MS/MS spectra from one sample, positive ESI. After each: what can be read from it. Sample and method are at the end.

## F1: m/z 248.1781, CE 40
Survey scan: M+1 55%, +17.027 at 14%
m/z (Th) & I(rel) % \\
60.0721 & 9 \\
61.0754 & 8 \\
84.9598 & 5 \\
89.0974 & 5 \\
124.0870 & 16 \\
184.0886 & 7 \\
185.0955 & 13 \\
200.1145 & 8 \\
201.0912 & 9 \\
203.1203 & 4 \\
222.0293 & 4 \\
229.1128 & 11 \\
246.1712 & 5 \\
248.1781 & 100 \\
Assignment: Precursor loses C2H7N to 203.1203. Elutes at 3.7 min.

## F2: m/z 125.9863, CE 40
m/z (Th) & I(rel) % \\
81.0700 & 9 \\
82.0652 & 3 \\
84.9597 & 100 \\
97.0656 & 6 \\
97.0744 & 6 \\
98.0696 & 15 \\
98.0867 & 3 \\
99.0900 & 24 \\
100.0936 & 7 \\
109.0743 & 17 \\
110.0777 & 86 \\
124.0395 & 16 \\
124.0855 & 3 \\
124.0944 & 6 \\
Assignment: No confident match or formula. The spectrum may be mixed. Elutes at 4.2 min.

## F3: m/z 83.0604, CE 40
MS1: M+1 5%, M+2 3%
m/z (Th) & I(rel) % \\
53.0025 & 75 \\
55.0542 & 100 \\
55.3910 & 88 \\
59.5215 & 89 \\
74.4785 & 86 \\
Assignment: The ion is C4H7N2+. Some main peaks are unassigned, so the spectrum may be mixed. Elutes at 4.2 min.

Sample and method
Sample origin: Caenorhabditis elegans
Sample: method: positive mode; treatment: heat shock; extract: Unfractionated
Title: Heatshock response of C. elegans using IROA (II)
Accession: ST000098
